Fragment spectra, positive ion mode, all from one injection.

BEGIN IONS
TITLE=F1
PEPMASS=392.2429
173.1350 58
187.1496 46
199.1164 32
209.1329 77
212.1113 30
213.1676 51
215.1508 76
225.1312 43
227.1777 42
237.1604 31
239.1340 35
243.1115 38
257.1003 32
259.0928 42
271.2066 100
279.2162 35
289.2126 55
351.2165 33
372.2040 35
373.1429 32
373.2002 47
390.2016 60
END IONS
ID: Ion formula C22H34NO5+; adduct and structure open. tR 4.1 min.

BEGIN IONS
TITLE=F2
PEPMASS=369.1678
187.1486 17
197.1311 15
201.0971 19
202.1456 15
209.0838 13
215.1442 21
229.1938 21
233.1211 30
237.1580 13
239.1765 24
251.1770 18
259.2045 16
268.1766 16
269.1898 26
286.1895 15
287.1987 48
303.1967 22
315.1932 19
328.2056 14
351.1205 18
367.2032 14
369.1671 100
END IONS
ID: Tentative composition C20H26NaO5+. This scan alone may not settle the call. Much of the strong signal is not assigned to this ion. tR 4.3 min.

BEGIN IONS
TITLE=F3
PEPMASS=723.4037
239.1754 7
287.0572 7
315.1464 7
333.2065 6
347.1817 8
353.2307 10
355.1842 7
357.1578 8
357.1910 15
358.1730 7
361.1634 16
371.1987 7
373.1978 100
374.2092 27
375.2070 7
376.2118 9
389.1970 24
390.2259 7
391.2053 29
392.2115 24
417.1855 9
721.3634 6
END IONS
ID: Tentative composition C40H60NaO10+. This scan alone may not settle the call. tR 4.8 min.
Annotated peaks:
- 391.2053 C29H27O+
- 389.1970 C22H29O6+
- 374.2092 C22H30O5+•
- 373.1978 C20H30NaO5+
- 357.1910 C18H29O7+
- 347.1817 C18H28NaO5+
- 333.2065 C20H29O4+

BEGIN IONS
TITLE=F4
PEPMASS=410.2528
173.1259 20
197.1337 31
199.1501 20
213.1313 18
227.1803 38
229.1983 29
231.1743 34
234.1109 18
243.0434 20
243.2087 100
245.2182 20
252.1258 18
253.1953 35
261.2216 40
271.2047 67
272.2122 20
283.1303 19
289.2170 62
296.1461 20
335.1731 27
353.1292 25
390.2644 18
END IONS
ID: Tentative composition C22H36NO6+. tR 3.9 min.

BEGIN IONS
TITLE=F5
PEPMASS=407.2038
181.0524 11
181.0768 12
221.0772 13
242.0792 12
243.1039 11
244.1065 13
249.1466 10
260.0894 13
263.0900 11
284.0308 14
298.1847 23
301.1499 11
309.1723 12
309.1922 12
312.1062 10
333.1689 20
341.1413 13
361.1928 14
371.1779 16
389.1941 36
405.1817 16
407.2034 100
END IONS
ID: Tentative composition C20H32NaO7+. tR 3.5 min.

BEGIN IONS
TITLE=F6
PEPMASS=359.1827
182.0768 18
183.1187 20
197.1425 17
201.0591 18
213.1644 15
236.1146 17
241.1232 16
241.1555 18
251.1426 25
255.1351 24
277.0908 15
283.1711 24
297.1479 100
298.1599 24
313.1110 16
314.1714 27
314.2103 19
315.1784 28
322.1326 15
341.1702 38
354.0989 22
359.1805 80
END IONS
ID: Formula: undetermined. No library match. tR 4.1 min.

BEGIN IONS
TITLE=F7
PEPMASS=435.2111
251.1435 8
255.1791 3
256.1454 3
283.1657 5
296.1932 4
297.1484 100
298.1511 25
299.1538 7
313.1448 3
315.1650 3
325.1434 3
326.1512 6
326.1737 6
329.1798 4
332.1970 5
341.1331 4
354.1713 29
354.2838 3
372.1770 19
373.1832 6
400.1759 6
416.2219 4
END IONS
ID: Tentative composition C22H31N2O7+. tR 4.1 min.
Annotated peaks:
- 400.1759 C22H26NO6+ loss of H2O + NH3
- 354.1713 C21H24NO4+ loss of CH7NO3
- 326.1737 C20H24NO3+
- 297.1484 C19H21O3+
- 283.1657 C14H23N2O4+
- 251.1435 C18H19O+

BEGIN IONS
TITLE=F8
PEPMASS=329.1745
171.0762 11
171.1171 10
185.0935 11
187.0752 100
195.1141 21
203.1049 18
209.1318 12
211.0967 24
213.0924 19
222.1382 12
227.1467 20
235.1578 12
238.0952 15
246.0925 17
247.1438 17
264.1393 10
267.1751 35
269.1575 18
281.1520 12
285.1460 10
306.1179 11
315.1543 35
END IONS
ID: Ion formula C20H25O4+; adduct and structure open. tR 5.0 min.

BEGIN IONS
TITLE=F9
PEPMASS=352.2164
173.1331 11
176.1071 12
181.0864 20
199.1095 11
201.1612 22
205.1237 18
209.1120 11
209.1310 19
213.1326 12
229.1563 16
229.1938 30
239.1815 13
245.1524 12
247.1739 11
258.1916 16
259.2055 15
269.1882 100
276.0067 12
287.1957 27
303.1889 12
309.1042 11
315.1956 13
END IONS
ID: Formula: undetermined. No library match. tR 4.8 min.

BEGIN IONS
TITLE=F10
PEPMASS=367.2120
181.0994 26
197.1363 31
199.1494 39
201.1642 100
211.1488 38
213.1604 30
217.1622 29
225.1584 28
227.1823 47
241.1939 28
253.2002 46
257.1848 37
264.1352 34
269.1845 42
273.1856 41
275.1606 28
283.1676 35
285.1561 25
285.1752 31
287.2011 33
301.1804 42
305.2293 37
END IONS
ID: Tentative composition C20H31O6+. This scan alone may not settle the call. tR 4.7 min.

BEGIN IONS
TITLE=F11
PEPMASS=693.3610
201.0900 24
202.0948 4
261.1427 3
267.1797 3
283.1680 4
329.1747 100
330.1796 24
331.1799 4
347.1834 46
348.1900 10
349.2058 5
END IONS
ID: Tentative composition C40H53O10+. tR 4.2 min.
Annotated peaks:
- 347.1834 C20H27O5+
- 329.1747 C20H25O4+
- 283.1680 C19H23O2+
- 201.0900 C13H13O2+

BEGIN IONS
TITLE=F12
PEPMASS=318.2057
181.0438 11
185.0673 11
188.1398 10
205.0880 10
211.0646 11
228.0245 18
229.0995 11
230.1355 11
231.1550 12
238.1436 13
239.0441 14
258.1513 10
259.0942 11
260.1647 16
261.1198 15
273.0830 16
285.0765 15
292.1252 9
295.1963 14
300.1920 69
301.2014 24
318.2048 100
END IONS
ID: Ion formula C19H28NO3+; adduct and structure open. tR 2.9 min.

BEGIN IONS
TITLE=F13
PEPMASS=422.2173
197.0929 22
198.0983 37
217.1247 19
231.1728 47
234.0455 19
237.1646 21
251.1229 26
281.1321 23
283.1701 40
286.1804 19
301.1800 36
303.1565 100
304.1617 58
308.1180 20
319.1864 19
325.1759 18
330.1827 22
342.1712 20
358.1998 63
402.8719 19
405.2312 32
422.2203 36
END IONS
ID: Tentative composition C22H32NO7+. This scan alone may not settle the call. tR 3.9 min.

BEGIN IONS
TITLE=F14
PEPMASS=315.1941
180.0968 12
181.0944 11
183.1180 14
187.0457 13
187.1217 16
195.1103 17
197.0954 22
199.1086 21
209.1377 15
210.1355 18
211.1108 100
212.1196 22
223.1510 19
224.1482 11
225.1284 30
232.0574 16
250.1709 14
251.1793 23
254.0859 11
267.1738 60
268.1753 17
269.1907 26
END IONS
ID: Tentative composition C20H27O3+. tR 4.3 min.

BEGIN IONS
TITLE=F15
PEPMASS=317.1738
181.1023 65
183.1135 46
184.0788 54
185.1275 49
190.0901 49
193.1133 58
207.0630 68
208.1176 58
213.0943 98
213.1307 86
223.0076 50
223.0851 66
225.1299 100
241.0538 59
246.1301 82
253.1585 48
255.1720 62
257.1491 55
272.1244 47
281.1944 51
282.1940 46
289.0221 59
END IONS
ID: Losses from the precursor: CH2O2 + H2O to 253.1585. Formula: undetermined. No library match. tR 3.7 min.

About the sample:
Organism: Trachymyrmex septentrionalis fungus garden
MS platform: maXis
Method: C18 reversed phase, ESI, maXis Q-TOF
Material: fungus garden
Extract: dichloromethane/methanol
Title: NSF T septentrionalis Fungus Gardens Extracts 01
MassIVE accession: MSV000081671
